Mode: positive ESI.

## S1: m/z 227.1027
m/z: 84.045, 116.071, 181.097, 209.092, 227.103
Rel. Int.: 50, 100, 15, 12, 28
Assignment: [M+H]+ of C10H14N2O4; a weak lead is PyroGlu-Pro, O=C1CCC(C(=O)N2CCCC2C(=O)O)N1 or something close to it. Likely class: Carboxylic acids and derivatives. Estimated probability 0.53. It comes off at 38 s.
Peak assignments: 84.045: C4H6NO+; 116.071: C5H10NO2+; 181.097: C9H13N2O2+ (loss of CH2O2); 209.092: C10H13N2O3+ (loss of H2O); 227.103: C10H15N2O4+ (precursor)
Possible structures for C10H14N2O4 [M+H]+ (probability): PyroGlu-Pro, O=C1CCC(C(=O)N2CCCC2C(=O)O)N1, p=0.53; CC1=NC(C(=O)N2CCCC2C(=O)O)CO1, p=0.05; Cyclo(Pro-Glu), O=C(O)CCC1NC(=O)C2CCCN2C1=O, p=0.03; other, p=0.39

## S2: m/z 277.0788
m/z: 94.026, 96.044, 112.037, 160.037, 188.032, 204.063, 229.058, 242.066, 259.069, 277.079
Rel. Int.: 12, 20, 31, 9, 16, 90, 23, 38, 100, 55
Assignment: Precursor loses H2O to 259.069. Tentative formulas, best first: C11H14N2NaO5+ (97% of fragment height); C6H18N2O8P+ (89% of fragment height). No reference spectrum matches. It comes off at 38 s.

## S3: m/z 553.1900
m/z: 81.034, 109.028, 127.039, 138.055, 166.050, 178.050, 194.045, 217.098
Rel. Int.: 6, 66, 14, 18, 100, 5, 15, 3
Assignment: Tentative composition C21H33N2O15+. Estimated probability 0.58. It comes off at 40 s.
Peak assignments: 81.034: C5H5O+; 109.028: C6H5O2+; 127.039: C6H7O3+; 138.055: C7H8NO2+; 166.050: C8H8NO3+; 178.050: C9H8NO3+; 194.045: C9H8NO4+

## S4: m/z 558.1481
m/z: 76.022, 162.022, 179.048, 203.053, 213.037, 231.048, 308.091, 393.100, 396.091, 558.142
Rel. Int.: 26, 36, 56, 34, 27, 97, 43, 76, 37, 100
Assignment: Tentative formulas, best first: C24H32NO10S2+ (98% of fragment height). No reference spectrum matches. It comes off at 40 s.

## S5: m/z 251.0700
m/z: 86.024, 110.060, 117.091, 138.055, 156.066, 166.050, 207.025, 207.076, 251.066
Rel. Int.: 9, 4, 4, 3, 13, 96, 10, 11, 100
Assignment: Tentative formulas, best first: C8H15N2O5S+ (80% of fragment height). If right, neutral C8H14N2O5S, [M+H]+. Under C8H15N2O5S+: fragment formulas: 166.050 C8H8NO3+, 156.066 C7H10NO3+, 86.024 C3H4NO2+. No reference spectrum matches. It comes off at 41 s.

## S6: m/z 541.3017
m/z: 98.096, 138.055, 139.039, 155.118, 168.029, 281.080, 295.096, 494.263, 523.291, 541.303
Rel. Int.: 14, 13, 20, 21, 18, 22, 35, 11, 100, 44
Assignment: Ion C29H41N4O6+, likely [M+H]+ of C29H40N4O6; structure open. Estimated probability 0.85. It comes off at 41 s.
Peak assignments: 98.096: C6H12N+; 138.055: C7H8NO2+; 139.039: C7H7O3+; 155.118: C8H15N2O+; 168.029: C7H6NO4+; 281.080: C17H13O4+; 295.096: C18H15O4+; 494.263: C28H36N3O5+ (loss of CH5NO); 523.291: C29H39N4O5+ (loss of H2O); 541.303: C29H41N4O6+ (precursor)

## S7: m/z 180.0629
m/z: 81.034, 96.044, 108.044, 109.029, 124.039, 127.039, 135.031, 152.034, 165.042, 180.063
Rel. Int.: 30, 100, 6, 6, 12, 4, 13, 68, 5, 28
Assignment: Ion C7H11NNaO3+, likely [M+Na]+ of C7H11NO3; structure open. Another ion of the same compound would help confirm this. Estimated probability 0.85. It comes off at 42 s.
Peak assignments: 81.034: C5H5O+ (loss of C2H6NNaO2); 96.044: C5H6NO+ (loss of C2H5NaO2); 108.044: C6H6NO+ (loss of CH5NaO2); 109.029: C6H5O2+ (loss of CH6NNaO); 124.039: C6H6NO2+ (loss of CH5NaO); 127.039: C6H7O3+ (loss of CH4NNa); 180.063: C7H11NNaO3+ (precursor)

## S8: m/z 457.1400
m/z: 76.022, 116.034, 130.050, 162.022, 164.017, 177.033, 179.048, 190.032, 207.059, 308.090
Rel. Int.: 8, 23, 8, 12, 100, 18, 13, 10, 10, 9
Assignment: Tentative composition C18H25N4O8S+. Estimated probability 0.68. It comes off at 44 s.
Peak assignments: 76.022: C2H6NS+; 116.034: C4H6NO3+; 130.050: C5H8NO3+; 162.022: C5H8NO3S+; 164.017: C8H6NOS+; 190.032: C10H8NOS+; 207.059: C10H11N2OS+; 308.090: C10H18N3O6S+
Possible structures for C18H24N4O8S [M+H]+ (probability): NC(CCC(=O)NC(CSC(Cc1ccc(O)cc1)=NO)C(=O)NCC(=O)O)C(=O)O, p=0.05; NC(CCC(=O)NC(CSC(O)CC(=O)c1cccnc1)C(=O)NCC(=O)O)C(=O)O (in silico), p=0.05; other, p=0.90

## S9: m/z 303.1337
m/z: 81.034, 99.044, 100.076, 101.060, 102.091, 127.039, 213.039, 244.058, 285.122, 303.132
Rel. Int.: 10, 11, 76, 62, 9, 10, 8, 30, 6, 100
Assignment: Fragments with one fitting formula: 127.039 C6H7O3+, 101.060 C5H9O2+, 99.044 C5H7O2+, 81.034 C5H5O+. No confident formula. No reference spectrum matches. It comes off at 44 s.

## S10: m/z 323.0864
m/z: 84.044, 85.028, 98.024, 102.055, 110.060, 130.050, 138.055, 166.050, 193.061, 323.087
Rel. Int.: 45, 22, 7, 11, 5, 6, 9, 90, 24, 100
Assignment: Tentative formulas, best first: C15H16FN2O3S+ (97% of fragment height); C14H15N2O7+ (95% of fragment height). If right, neutral C15H15FN2O3S, [M+H]+. Under C15H16FN2O3S+: assigned ions: 193.061 C9H9N2O3+, 166.050 C8H8NO3+, 138.055 C7H8NO2+, 130.050 C5H8NO3+, 110.060 C6H8NO+, 102.055 C4H8NO2+, 98.024 C4H4NO2+, 85.028 C4H5O2+, 84.044 C4H6NO+. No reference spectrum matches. It comes off at 44 s.

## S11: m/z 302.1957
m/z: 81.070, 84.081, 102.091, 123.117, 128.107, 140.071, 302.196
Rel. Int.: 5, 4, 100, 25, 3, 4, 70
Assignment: Tentatively CC1(C)CC(OC(=O)CCC(=O)O)CC(C)(C)N1CCO (C15H27NO5, [M+H]+). Estimated probability 0.66. It comes off at 48 s.
Peak assignments: 81.070: C6H9+; 84.081: C5H10N+; 102.091: C5H12NO+; 123.117: C9H15+; 302.196: C15H28NO5+ (precursor)
Possible structures for C15H27NO5 [M+H]+ (probability): CC1(C)CC(OC(=O)CCC(=O)O)CC(C)(C)N1CCO, p=0.66; CC1(C)CC(O)CC(C)(C)N1CCOC(=O)CCC(=O)O, p=0.05; CCON1C(C)(C)CC(OC(=O)CCC(=O)O)CC1(C)C, p=0.04; CC(O)N1C(C)(C)CC(OC(=O)CCC(=O)O)CC1(C)C, p=0.03; other, p=0.22

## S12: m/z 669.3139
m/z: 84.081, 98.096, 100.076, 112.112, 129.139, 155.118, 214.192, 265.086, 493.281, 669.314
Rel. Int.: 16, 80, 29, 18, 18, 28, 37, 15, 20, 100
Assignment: Ion C34H45N4O10+, likely [M+H]+ of C34H44N4O10; structure open. Estimated probability 0.75. It comes off at 48 s.
Peak assignments: 84.081: C5H10N+; 98.096: C6H12N+; 100.076: C5H10NO+; 112.112: C7H14N+; 129.139: C7H17N2+; 155.118: C8H15N2O+; 214.192: C11H24N3O+; 265.086: C17H13O3+; 493.281: C28H37N4O4+; 669.314: C34H45N4O10+ (precursor)

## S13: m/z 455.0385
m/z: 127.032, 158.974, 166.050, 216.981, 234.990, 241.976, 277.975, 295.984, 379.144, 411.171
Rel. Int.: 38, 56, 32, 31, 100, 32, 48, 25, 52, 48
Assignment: Reads as inorganic or metal-containing ion. Estimated probability 0.80. It comes off at 50 s.

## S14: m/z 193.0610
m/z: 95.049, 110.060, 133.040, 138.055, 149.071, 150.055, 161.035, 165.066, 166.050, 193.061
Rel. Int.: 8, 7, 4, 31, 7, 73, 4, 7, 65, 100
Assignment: Ion C9H9N2O3+, likely [M+H]+ of C9H8N2O3; structure open. Estimated probability 0.86. It comes off at 50 s.
Peak assignments: 95.049: C6H7O+ (loss of C3H2N2O2); 110.060: C6H8NO+ (loss of C3HNO2); 133.040: C7H5N2O+ (loss of C2H4O2); 138.055: C7H8NO2+ (loss of C2HNO); 149.071: C8H9N2O+ (loss of CO2); 150.055: C8H8NO2+ (loss of HNCO); 161.035: C8H5N2O2+ (loss of CH4O); 165.066: C8H9N2O2+ (loss of CO); 166.050: C8H8NO3+ (loss of HCN); 193.061: C9H9N2O3+ (precursor)

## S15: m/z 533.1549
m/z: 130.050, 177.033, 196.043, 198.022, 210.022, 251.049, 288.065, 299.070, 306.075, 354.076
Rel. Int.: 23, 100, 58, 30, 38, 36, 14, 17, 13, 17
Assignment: Ion C20H29N4O11S+, likely [M+H]+ of C20H28N4O11S; structure open. Likely class: Carboxylic acids and derivatives. Estimated probability 0.81. It comes off at 50 s.
Peak assignments: 130.050: C5H8NO3+; 196.043: C9H10NO2S+; 198.022: C8H8NO3S+; 210.022: C9H8NO3S+; 299.070: C12H15N2O5S+; 354.076: C14H16N3O6S+

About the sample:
Organism: Zea mays
MS platform: Q-Exactive
Preparation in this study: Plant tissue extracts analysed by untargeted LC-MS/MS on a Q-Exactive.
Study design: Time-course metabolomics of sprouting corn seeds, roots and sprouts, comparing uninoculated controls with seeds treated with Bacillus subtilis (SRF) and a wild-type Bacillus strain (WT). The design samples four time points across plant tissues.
Time: time point T3
Material: sprout
Treatment: uninoculated control
Data set: Corn Time Laps II
MassIVE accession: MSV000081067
